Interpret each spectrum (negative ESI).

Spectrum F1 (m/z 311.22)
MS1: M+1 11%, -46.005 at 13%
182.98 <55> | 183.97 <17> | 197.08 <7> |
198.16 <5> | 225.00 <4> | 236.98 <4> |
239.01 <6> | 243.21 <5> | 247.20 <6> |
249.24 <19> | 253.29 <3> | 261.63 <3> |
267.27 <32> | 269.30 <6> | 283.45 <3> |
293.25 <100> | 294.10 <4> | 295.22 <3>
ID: Best ion formula, uncertain: C18H31O4-. This spectrum alone may not be enough to confirm it. It comes off at 82.1 min. Collision energy 35.

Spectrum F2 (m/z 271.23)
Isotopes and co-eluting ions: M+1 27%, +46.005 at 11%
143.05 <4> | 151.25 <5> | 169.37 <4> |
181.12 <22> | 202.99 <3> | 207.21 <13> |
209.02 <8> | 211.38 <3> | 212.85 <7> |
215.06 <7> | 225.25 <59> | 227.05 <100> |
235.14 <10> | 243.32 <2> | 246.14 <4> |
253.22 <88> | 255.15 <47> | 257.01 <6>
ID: Best ion formula, uncertain: C16H31O3-. This spectrum alone may not be enough to confirm it. It comes off at 82.4 min. Collision energy 35.

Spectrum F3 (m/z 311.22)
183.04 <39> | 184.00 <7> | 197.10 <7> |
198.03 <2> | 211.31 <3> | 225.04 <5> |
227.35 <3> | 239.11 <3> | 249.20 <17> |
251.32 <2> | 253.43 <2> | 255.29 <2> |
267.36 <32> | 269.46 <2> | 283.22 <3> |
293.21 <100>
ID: Best ion formula, uncertain: C18H31O4-. This spectrum alone may not be enough to confirm it. Confidence 0.83. The spectrum may be mixed. It comes off at 82.5 min. Collision energy 35.

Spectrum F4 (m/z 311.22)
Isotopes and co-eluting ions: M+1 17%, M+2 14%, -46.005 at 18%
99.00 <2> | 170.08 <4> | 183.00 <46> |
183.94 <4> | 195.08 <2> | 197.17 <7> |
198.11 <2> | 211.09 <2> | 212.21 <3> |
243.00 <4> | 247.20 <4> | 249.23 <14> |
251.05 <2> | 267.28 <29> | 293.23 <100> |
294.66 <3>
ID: Best ion formula, uncertain: C18H31O4-. This spectrum alone may not be enough to confirm it. It comes off at 82.5 min. Collision energy 35.

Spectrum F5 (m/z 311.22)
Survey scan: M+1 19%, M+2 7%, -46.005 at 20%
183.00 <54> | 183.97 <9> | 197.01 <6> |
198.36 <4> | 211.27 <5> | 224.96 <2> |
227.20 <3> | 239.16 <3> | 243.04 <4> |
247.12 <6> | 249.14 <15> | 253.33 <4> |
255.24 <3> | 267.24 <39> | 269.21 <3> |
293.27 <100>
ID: Best ion formula, uncertain: C18H31O4-. This spectrum alone may not be enough to confirm it. It comes off at 82.9 min. Collision energy 35.

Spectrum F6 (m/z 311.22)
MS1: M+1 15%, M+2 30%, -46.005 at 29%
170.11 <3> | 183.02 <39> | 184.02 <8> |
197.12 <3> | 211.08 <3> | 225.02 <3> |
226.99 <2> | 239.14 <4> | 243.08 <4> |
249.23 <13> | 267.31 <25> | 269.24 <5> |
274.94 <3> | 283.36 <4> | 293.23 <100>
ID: Best ion formula, uncertain: C18H31O4-. This spectrum alone may not be enough to confirm it. It comes off at 83.0 min. Collision energy 35.

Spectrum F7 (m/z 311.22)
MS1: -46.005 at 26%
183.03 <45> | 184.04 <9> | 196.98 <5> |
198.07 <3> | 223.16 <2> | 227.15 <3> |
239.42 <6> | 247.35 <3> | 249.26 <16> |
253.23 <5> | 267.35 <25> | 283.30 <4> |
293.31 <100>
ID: Best ion formula, uncertain: C18H31O4-. This spectrum alone may not be enough to confirm it. It comes off at 83.4 min. Collision energy 35.

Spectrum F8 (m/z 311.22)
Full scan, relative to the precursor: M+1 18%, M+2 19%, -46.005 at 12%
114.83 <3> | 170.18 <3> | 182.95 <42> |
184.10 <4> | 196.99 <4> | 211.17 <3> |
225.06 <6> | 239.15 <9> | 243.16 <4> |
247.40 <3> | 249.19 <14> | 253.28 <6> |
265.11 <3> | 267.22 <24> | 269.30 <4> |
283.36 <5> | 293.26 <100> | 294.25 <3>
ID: Best ion formula, uncertain: C18H31O4-. This spectrum alone may not be enough to confirm it. It comes off at 83.5 min. Collision energy 35.

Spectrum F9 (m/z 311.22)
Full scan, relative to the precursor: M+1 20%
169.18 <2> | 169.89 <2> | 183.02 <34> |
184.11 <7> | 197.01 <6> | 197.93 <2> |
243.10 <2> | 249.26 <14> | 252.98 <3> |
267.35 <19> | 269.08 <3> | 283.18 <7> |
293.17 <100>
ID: Best ion formula, uncertain: C18H31O4-. This spectrum alone may not be enough to confirm it. It comes off at 83.8 min. Collision energy 35.

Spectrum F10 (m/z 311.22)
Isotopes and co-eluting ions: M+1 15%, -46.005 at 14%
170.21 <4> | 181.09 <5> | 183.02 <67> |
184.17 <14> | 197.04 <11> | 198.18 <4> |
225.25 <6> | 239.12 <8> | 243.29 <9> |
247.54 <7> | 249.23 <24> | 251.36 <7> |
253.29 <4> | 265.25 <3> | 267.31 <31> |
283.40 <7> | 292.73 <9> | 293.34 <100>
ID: Best ion formula, uncertain: C18H31O4-. This spectrum alone may not be enough to confirm it. It comes off at 83.9 min. Collision energy 35.

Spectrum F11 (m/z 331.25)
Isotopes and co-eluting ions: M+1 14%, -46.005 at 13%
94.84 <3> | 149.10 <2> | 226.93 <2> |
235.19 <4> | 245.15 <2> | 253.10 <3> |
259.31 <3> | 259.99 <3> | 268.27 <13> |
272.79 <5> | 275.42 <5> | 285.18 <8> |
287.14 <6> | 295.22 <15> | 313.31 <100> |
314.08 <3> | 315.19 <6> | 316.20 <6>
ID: Best ion formula, uncertain: C18H35O5-. This spectrum alone may not be enough to confirm it. It comes off at 84.2 min. Collision energy 35.

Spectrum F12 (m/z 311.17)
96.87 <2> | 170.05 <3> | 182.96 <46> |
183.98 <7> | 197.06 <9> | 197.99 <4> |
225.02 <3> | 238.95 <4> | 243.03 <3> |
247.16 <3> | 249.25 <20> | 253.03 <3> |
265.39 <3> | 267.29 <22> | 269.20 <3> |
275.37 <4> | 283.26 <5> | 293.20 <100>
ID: Best ion formula, uncertain: C17H27O3S-. This spectrum alone may not be enough to confirm it. The spectrum may be mixed. It comes off at 84.4 min. Collision energy 35.

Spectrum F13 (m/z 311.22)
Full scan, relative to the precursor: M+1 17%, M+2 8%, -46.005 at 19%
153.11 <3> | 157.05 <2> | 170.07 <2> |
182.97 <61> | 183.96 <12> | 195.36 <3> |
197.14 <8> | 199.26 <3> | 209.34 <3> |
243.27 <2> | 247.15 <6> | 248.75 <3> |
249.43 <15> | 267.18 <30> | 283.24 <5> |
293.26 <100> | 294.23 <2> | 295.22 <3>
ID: Best ion formula, uncertain: C18H31O4-. This spectrum alone may not be enough to confirm it. It comes off at 84.5 min. Collision energy 35.

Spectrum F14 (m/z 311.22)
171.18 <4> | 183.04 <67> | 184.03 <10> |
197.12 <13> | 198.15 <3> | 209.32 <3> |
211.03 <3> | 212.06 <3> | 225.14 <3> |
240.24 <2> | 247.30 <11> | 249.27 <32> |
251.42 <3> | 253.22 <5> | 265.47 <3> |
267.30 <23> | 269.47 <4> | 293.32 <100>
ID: Best ion formula, uncertain: C18H31O4-. This spectrum alone may not be enough to confirm it. The spectrum may be mixed. It comes off at 84.7 min. Collision energy 35.

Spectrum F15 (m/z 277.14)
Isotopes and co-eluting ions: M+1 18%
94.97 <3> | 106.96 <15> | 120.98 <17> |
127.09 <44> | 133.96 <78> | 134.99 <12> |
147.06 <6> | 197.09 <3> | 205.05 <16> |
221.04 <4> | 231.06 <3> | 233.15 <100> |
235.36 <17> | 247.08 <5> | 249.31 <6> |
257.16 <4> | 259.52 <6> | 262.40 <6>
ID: Best ion formula, uncertain: C16H21O4-. This spectrum alone may not be enough to confirm it. It comes off at 84.8 min. Collision energy 35.

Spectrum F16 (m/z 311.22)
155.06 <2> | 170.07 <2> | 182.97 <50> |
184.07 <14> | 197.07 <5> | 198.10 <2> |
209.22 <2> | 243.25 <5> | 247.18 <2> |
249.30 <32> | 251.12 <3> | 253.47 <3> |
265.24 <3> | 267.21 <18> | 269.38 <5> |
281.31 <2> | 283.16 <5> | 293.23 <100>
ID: Best ion formula, uncertain: C18H31O4-. This scan alone may not settle the call. The spectrum may be mixed. It comes off at 85.1 min. Collision energy 35.

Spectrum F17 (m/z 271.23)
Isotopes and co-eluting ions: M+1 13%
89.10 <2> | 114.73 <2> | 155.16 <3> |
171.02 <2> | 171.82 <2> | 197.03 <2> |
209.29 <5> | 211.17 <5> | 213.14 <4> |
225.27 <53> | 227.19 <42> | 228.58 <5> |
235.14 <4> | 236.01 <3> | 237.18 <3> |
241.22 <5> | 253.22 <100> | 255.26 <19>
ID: Best ion formula, uncertain: C16H31O3-. This spectrum alone may not be enough to confirm it. It comes off at 85.1 min. Collision energy 35.

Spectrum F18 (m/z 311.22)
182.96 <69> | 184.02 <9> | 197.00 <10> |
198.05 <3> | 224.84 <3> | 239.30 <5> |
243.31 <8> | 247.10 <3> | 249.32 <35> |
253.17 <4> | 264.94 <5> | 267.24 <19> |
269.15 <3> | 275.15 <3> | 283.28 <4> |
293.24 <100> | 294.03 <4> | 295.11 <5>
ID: Best ion formula, uncertain: C18H31O4-. This scan alone may not settle the call. The spectrum may be mixed. It comes off at 85.2 min. Collision energy 35.

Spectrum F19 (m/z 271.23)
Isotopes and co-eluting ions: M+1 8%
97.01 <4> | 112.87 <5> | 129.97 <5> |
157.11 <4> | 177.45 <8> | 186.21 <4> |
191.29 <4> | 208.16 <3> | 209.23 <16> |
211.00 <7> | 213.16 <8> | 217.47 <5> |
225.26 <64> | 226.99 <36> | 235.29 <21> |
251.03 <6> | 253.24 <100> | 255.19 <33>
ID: Best ion formula, uncertain: C16H31O3-. This spectrum alone may not be enough to confirm it. It comes off at 85.2 min. Collision energy 35.

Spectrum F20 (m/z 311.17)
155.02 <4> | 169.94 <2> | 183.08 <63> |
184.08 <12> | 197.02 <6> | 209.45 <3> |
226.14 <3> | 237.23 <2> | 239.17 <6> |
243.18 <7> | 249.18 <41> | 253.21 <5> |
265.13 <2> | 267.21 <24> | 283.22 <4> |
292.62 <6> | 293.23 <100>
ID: Best ion formula, uncertain: C17H27O3S-. This spectrum alone may not be enough to confirm it. The spectrum may be mixed. It comes off at 85.2 min. Collision energy 35.

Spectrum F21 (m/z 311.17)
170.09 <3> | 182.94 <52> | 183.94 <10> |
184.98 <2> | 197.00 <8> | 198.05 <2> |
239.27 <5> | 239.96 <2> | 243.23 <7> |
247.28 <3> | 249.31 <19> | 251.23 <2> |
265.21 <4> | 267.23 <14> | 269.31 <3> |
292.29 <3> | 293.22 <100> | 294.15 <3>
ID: Best ion formula, uncertain: C17H27O3S-. This spectrum alone may not be enough to confirm it. The spectrum may be mixed. It comes off at 85.3 min. Collision energy 35.

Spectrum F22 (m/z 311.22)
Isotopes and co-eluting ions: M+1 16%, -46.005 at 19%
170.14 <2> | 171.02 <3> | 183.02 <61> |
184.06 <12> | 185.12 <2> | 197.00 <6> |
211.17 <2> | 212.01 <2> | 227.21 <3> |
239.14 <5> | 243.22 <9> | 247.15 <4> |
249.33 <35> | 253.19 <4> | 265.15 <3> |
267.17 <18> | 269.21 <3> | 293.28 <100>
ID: Best ion formula, uncertain: C18H31O4-. This scan alone may not settle the call. It comes off at 85.6 min. Collision energy 35.

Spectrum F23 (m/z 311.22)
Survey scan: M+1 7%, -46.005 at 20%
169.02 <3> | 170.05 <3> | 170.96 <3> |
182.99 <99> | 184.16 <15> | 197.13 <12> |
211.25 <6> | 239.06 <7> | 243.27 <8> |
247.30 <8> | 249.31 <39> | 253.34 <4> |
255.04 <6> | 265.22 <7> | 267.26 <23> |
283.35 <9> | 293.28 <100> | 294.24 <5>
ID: Best ion formula, uncertain: C18H31O4-. This scan alone may not settle the call. It comes off at 85.7 min. Collision energy 35.

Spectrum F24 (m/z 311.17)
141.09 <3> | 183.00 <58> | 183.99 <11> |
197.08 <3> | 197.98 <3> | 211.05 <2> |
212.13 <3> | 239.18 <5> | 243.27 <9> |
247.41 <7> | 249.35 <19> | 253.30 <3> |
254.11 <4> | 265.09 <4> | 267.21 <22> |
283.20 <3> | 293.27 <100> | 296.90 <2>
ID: Best ion formula, uncertain: C17H27O3S-. This spectrum alone may not be enough to confirm it. The spectrum may be mixed. It comes off at 85.7 min. Collision energy 35.

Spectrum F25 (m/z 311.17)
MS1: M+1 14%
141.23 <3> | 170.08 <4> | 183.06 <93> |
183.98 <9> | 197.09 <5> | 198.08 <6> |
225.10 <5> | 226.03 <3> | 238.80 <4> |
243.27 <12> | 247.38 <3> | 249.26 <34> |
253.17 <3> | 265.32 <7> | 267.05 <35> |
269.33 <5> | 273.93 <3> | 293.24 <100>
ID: Best ion formula, uncertain: C17H27O3S-. This spectrum alone may not be enough to confirm it. It comes off at 85.8 min. Collision energy 35.

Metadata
Mass spectrometer: LTQ-FT (Thermo Fisher Scientific)
Run details: blank or medium control
Study: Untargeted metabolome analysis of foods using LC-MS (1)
